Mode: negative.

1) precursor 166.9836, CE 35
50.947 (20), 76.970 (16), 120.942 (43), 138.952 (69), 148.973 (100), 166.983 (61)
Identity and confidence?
Reads as inorganic or metal-containing ion. Confidence 0.80. Eluted at 896 s.

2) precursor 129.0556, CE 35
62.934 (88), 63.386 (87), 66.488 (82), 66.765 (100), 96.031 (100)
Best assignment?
Composition C6H9O3-; not identified further. This scan alone may not settle the call. Some main peaks are unassigned, so the spectrum may be mixed. Eluted at 900 s.

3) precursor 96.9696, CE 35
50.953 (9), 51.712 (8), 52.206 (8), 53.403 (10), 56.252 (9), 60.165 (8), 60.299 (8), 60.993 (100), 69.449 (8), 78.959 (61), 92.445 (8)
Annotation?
Likely formula CH3ClO3 ([M-H]-, ion CH2ClO3-). This scan alone may not settle the call. Confidence 0.79. Eluted at 897 s.
Ranked candidates: chloromethanetriol, OC(O)(O)Cl as [M-H]-, p=0.24 | Carbonic acid, O=C(O)O as [M+Cl]-, p=0.07 | none of these, p=0.69
Peak assignments: 60.993: CHO3- loss of HCl | 78.959: CClO2- loss of H2O

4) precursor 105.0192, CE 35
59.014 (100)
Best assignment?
Composition C3H5O4-; not identified further. This scan alone may not settle the call. Confidence 0.98. Eluted at 898 s.
Peak assignments: 59.014: C2H3O2- loss of CH2O2

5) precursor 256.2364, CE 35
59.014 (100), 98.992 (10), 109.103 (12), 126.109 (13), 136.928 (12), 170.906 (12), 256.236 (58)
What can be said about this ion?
Likely formula C16H32O2 ([M-H]-, ion C16H31O2-). The selected precursor is its M+1 isotope peak. Confidence 0.77. Eluted at 896 s.

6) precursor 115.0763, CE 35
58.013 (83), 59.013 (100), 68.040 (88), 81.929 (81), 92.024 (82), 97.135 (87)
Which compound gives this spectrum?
Ion formula probably C6H11O2-. Some main peaks are unassigned, so the spectrum may be mixed. The spectrum may be mixed. Eluted at 898 s.

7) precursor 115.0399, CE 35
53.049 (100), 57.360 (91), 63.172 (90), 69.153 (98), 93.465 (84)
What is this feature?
Composition C5H7O3-; not identified further. This scan alone may not settle the call. Some main peaks are unassigned, so the spectrum may be mixed. The spectrum may be mixed. Eluted at 900 s.

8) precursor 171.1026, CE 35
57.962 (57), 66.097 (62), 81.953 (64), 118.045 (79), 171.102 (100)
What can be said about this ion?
Ion formula probably C9H15O3-. This scan alone may not settle the call. Some main peaks are unassigned, so the spectrum may be mixed. Eluted at 900 s.

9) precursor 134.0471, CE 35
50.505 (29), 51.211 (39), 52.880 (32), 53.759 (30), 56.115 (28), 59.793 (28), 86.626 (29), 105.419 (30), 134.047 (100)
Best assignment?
Composition C5H4N5-; not identified further. This scan alone may not settle the call. Some main peaks are unassigned, so the spectrum may be mixed. Eluted at 898 s.

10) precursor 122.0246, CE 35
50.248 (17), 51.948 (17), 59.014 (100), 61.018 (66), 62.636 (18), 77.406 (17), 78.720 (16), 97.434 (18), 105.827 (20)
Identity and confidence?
Ion formula probably C6H4NO2-. This scan alone may not settle the call. Eluted at 898 s.

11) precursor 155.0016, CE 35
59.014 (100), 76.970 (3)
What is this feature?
Ion formula probably C3H7O5S-. The call may need more than this one scan. Confidence 0.79. Eluted at 901 s.
Ranked candidates for C3H8O5S [M-H]-: LLQ, O=S(=O)(O)CC(O)CO, p=0.45 | 2,2-dihydroxypropane-1-sulfonic acid, CC(O)(O)CS(=O)(=O)O, p=0.03 | none of these, p=0.52
Peak assignments: 59.014: C2H3O2- loss of CH4O3S

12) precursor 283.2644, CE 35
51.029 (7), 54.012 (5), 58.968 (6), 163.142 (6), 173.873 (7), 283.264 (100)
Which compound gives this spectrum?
Composition C18H35O2-; not identified further. This scan alone may not settle the call. Eluted at 896 s.

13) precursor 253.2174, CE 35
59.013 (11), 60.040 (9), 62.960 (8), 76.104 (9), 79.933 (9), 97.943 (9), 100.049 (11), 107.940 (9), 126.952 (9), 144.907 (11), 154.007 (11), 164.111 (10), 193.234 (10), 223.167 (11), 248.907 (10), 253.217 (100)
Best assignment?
Ion formula probably C16H29O2-. This scan alone may not settle the call. Eluted at 896 s.

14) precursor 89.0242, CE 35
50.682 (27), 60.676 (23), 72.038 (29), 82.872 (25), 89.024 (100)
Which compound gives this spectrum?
Composition C3H5O3-; not identified further. Possibly formed in the source. Some main peaks are unassigned, so the spectrum may be mixed. Eluted at 898 s.

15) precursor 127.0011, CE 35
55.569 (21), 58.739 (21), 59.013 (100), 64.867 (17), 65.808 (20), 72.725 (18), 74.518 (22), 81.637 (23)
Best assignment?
Composition C3H4NaO4-; not identified further. This ion alone may not settle the call. Some main peaks are unassigned, so the spectrum may be mixed. Eluted at 900 s.

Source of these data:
Sample origin: Vibrio cholerae
MS platform: Thermo Fusion Orbitrap
Sample: material: bacterial cells; method: hilic neg; strain: N16961 background; factor: mutanat; sample source: Bacterial origin
Project: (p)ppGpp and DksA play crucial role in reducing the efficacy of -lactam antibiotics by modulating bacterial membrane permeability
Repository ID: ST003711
